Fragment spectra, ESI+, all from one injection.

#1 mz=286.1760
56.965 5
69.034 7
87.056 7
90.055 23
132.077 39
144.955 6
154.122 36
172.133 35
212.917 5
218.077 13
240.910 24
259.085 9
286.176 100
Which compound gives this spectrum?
Ion formula probably C13H24N3O4+. This ion alone may not settle the call. Confidence 0.66. Eluted at 156 s.
Annotated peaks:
m/z 69.034 C4H5O+
m/z 87.056 C3H7N2O+
m/z 90.055 C3H8NO2+
m/z 132.077 C4H10N3O2+
m/z 154.122 C9H16NO+
m/z 172.133 C9H18NO2+
m/z 286.176 precursor

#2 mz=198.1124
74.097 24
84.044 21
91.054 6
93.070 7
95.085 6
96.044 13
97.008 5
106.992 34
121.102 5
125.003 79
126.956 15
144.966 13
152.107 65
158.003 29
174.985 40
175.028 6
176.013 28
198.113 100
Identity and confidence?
Ion formula probably C10H16NO3+. Some main peaks are unassigned, so the spectrum may be mixed. Eluted at 166 s.

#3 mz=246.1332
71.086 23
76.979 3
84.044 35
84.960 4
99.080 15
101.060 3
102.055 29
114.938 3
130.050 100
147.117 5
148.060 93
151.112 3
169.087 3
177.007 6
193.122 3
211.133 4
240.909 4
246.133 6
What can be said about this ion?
[M+H]+ of C11H19NO5; best candidate, uncertain: Glu-C6:0, CCCCCC(=O)NC(CCC(=O)O)C(=O)O. Confidence 0.51. Eluted at 170 s.
Annotated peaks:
m/z 71.086 C5H11+
m/z 84.044 C4H6NO+
m/z 99.080 C6H11O+
m/z 102.055 C4H8NO2+
m/z 130.050 C5H8NO3+
m/z 148.060 C5H10NO4+ loss of C6H10O
m/z 246.133 precursor
Structure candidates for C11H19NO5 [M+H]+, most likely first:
Glu-C6:0, CCCCCC(=O)NC(CCC(=O)O)C(=O)O, p=0.51
2-(3-methylpentanoylamino)pentanedioic acid, CCC(C)CC(=O)NC(CCC(=O)O)C(=O)O, p=0.04
other, p=0.45

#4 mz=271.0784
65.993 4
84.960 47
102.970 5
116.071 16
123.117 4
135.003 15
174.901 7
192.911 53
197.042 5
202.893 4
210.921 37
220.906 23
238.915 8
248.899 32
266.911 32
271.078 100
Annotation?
Fragments with one fitting formula: 116.071 C5H10NO2+. Eluted at 174 s.

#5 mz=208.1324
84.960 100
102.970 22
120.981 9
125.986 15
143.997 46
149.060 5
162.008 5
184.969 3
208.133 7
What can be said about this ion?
Ion formula probably C12H18NO2+. Some main peaks are unassigned, so the spectrum may be mixed. Eluted at 180 s.

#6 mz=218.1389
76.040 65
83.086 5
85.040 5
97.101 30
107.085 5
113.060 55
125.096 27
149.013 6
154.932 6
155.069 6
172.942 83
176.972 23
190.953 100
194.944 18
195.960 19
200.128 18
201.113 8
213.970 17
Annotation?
The ion is C10H20NO4+. Some main peaks are unassigned, so the spectrum may be mixed. Eluted at 181 s.

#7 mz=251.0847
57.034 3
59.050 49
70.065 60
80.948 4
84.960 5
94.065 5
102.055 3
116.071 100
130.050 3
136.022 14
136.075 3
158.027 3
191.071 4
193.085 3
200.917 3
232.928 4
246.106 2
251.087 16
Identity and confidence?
[M+H]+ of C12H14N2O2S; best candidate, uncertain: 1-(phenylcarbamothioyl)pyrrolidine-2-carboxylic acid, O=C(O)C1CCCN1C(=S)Nc1ccccc1. Confidence 0.68. Eluted at 184 s.
Annotated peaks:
m/z 59.050 C3H7O+
m/z 70.065 C4H8N+
m/z 94.065 C6H8N+
m/z 116.071 C5H10NO2+
m/z 136.022 C7H6NS+
m/z 251.087 precursor
Structure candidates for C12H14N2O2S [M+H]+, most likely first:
1-(phenylcarbamothioyl)pyrrolidine-2-carboxylic acid, O=C(O)C1CCCN1C(=S)Nc1ccccc1, p=0.68
other, p=0.32

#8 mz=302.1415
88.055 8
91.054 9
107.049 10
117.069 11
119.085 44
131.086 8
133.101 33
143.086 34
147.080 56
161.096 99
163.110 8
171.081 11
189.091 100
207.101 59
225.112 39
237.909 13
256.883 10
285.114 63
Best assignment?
Ion C14H24NO4S+, likely [M+NH4]+ of C14H20O4S; structure open. Confidence 0.88. Eluted at 184 s.
Annotated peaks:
m/z 91.054 C7H7+
m/z 107.049 C7H7O+
m/z 117.069 C9H9+
m/z 119.085 C9H11+
m/z 131.086 C10H11+
m/z 133.101 C10H13+
m/z 143.086 C11H11+
m/z 147.080 C10H11O+
m/z 161.096 C11H13O+
m/z 171.081 C12H11O+
m/z 189.091 C12H13O2+
m/z 207.101 C12H15O3+ loss of C2H9NOS
m/z 225.112 C12H17O4+ loss of C2H7NS

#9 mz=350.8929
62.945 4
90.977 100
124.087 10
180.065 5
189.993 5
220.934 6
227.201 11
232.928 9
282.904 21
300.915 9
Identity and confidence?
Likely inorganic or metal-containing ion. Confidence 0.80. Eluted at 185 s.

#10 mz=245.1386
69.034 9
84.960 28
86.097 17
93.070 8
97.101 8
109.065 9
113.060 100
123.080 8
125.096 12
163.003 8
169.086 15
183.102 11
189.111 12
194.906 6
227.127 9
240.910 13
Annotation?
Fragments with one fitting formula: 169.086 C9H13O3+, 125.096 C8H13O+, 123.080 C8H11O+, 113.060 C6H9O2+, 109.065 C7H9O+, 97.101 C7H13+, 93.070 C7H9+, 86.097 C5H12N+, 69.034 C4H5O+. Eluted at 189 s.

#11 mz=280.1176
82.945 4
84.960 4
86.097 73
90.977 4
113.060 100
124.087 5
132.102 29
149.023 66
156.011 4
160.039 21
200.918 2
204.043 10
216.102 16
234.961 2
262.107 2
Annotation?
Tentatively 2-[[(1S)-1-carboxy-3-methylbutyl]carbamoyl]benzoic acid, CC(C)CC(NC(=O)c1ccccc1C(=O)O)C(=O)O or a related isomer (C14H17NO5, [M+H]+). Confidence 0.62. Eluted at 194 s.
Annotated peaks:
m/z 86.097 C5H12N+
m/z 113.060 C6H9O2+
m/z 132.102 C6H14NO2+
m/z 149.023 C8H5O3+
m/z 160.039 C9H6NO2+
m/z 216.102 C13H14NO2+ loss of CH2O2 + H2O
Structure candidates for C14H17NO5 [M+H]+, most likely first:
2-[[(1S)-1-carboxy-3-methylbutyl]carbamoyl]benzoic acid, CC(C)CC(NC(=O)c1ccccc1C(=O)O)C(=O)O, p=0.62
CCC(C)C(NC(=O)c1ccccc1C(=O)O)C(=O)O (in silico), p=0.03
other, p=0.35

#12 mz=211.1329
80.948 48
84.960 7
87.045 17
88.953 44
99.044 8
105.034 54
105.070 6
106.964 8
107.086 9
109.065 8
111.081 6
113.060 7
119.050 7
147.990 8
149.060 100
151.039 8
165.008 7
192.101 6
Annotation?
Ion formula probably C12H19O3+. Confidence 0.84. Eluted at 203 s.
Annotated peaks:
m/z 87.045 C4H7O2+
m/z 99.044 C5H7O2+
m/z 105.034 C7H5O+
m/z 105.070 C8H9+
m/z 107.086 C8H11+
m/z 109.065 C7H9O+
m/z 111.081 C7H11O+
m/z 113.060 C6H9O2+ loss of C6H10O
m/z 149.060 C9H9O2+ loss of C3H10O

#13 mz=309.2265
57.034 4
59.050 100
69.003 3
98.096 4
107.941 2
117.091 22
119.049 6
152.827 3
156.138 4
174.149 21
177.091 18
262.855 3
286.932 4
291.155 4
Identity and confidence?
[M+H]+ of C15H32O6, probably PPG (5), CC(O)COC(C)COC(C)COC(C)COC(C)CO. A better scan would help confirm this. Confidence 0.71. Eluted at 204 s.
Annotated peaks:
m/z 57.034 C3H5O+
m/z 59.050 C3H7O+
m/z 117.091 C6H13O2+
m/z 119.049 C8H7O+
Structure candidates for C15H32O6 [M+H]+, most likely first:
PPG (5), CC(O)COC(C)COC(C)COC(C)COC(C)CO, p=0.71
CC(O)COC(C)COCC(C)OCC(C)OCC(C)O, p=0.11
other, p=0.18

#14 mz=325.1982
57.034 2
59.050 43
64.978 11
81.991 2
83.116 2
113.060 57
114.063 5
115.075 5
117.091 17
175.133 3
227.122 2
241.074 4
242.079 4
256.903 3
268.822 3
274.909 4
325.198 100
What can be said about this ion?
Fragments with one fitting formula: 117.091 C6H13O2+, 115.075 C6H11O2+, 113.060 C6H9O2+, 59.050 C3H7O+. Tentative formulas, best first: C16H30NaO5+, score 0.08. Eluted at 205 s.

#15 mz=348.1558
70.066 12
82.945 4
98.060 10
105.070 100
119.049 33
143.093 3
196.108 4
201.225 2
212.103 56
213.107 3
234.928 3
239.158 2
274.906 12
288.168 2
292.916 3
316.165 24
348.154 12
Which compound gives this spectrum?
Fragments with one fitting formula: 105.070 C8H9+, 98.060 C5H8NO+, 70.066 C4H8N+. Tentative formulas, best first: C17H22N3O5+, score 0.32. Eluted at 210 s.

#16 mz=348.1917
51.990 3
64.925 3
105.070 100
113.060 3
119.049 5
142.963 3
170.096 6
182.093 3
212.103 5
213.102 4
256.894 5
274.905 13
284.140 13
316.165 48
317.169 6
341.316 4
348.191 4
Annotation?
Ion C18H26N3O4+, likely [M+H]+ of C18H25N3O4; structure open. Confidence 0.88. Eluted at 211 s.
Annotated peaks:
m/z 105.070 C8H9+
m/z 119.049 C8H7O+
m/z 170.096 C12H12N+
m/z 212.103 C9H14N3O3+
m/z 213.102 C13H13N2O+
m/z 284.140 C16H18N3O2+ loss of C2H8O2
m/z 316.165 C17H22N3O3+ loss of CH4O
m/z 348.191 precursor

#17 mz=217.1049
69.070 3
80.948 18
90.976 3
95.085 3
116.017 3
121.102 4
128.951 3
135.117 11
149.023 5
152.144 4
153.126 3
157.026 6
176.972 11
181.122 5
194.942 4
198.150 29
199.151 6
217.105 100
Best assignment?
Fragments with one fitting formula: 95.085 C7H11+. Eluted at 212 s.

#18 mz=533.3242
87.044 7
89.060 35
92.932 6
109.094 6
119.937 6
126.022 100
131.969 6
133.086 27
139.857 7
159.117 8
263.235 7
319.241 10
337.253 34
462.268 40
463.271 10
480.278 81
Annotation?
Tentatively taurohyocholic acid, CC(CCC(=O)NCCS(=O)(=O)O)C1CCC2C3C(O)C(O)C4CC(O)CCC4(C)C3CCC12C or a related isomer (C26H45NO7S, [M+NH4]+). Confidence 0.68. Eluted at 216 s.
Annotated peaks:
m/z 87.044 C4H7O2+
m/z 126.022 C2H8NO3S+
m/z 159.117 C12H15+
m/z 462.268 C26H40NO4S+ loss of H9NO3
m/z 480.278 C26H42NO5S+ loss of 2 H2O + NH3
Structure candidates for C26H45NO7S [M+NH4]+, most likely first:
taurohyocholic acid, CC(CCC(=O)NCCS(=O)(=O)O)C1CCC2C3C(O)C(O)C4CC(O)CCC4(C)C3CCC12C, p=0.11
CC(CCC(=O)NCCS(=O)(=O)O)C1CCC2C3(O)CCC4CC(O)CCC4(C)C3CC(O)C12C, p=0.09
other, p=0.80

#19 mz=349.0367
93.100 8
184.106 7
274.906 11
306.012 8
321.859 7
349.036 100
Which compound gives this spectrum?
The ion is C12H14KN4O4S+. This ion alone may not settle the call. Eluted at 217 s.

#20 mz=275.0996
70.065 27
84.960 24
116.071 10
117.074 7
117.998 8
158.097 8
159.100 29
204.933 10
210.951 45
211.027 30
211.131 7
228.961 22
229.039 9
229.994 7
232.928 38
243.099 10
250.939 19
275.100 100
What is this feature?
Fragments with one fitting formula: 116.071 C5H10NO2+, 70.065 C4H8N+. Eluted at 220 s.

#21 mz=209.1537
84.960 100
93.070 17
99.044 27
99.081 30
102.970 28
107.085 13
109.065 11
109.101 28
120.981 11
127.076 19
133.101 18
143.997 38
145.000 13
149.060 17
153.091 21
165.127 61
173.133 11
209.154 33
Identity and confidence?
Ion formula probably C13H21O2+. Confidence 0.85. Eluted at 220 s.
Annotated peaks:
m/z 93.070 C7H9+
m/z 99.044 C5H7O2+
m/z 99.081 C6H11O+
m/z 107.085 C8H11+
m/z 109.065 C7H9O+
m/z 109.101 C8H13+
m/z 127.076 C7H11O2+ loss of C6H10
m/z 133.101 C10H13+ loss of C3H8O2
m/z 153.091 C9H13O2+ loss of C4H8
m/z 165.127 C11H17O+ loss of C2H4O
m/z 173.133 C13H17+ loss of 2 H2O
m/z 209.154 precursor
Structure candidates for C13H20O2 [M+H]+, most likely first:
CC(=O)C=CC12OC1(C)CCCC2(C)C, p=0.30
CC1CC=C2C(C)(C)CC(=O)CC2(C)O1, p=0.06
other, p=0.64

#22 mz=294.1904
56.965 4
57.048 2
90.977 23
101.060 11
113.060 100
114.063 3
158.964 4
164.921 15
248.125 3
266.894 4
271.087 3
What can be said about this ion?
Ion C13H28NO6+, likely [M+NH4]+ of C13H24O6; structure open. Confidence 0.73. Eluted at 225 s.
Annotated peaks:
m/z 101.060 C5H9O2+
m/z 113.060 C6H9O2+
Structure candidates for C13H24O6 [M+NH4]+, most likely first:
C=C(C)C(=O)OCCOCCOCCOCCOC, p=0.09
COCCOCCOCCOCCOC(=O)C1CC1 (in silico), p=0.04
other, p=0.87

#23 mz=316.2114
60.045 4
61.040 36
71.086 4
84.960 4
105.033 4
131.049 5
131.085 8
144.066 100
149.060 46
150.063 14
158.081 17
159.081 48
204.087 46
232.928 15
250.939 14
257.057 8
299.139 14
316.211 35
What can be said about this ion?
Ion C16H30NO5+, likely [M+H]+ of C16H29NO5; structure open. A better scan would help confirm this. Confidence 0.89. Eluted at 244 s.
Annotated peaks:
m/z 60.045 C2H6NO+
m/z 71.086 C5H11+
m/z 105.033 C7H5O+
m/z 131.049 C9H7O+
m/z 131.085 C10H11+
m/z 144.066 C6H10NO3+
m/z 149.060 C9H9O2+
m/z 158.081 C7H12NO3+
m/z 159.081 C11H11O+
m/z 204.087 C8H14NO5+
m/z 316.211 precursor

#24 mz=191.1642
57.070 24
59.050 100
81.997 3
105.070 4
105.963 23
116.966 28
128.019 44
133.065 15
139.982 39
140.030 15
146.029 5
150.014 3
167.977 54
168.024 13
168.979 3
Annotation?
Ion C10H23O3+, likely [M+H]+ of C10H22O3; structure open. Some main peaks are unassigned, so the spectrum may be mixed. Eluted at 245 s.

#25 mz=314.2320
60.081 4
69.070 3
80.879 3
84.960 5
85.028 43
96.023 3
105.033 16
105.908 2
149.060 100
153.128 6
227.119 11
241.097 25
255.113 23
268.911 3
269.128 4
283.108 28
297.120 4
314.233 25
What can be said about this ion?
The ion is C17H32NO4+. Class: Fatty Acyls. A better scan would help confirm this. Confidence 0.97. Eluted at 250 s.
Annotated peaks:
m/z 85.028 C4H5O2+
m/z 105.033 C7H5O+
m/z 149.060 C9H9O2+
m/z 153.128 C10H17O+
m/z 314.233 precursor
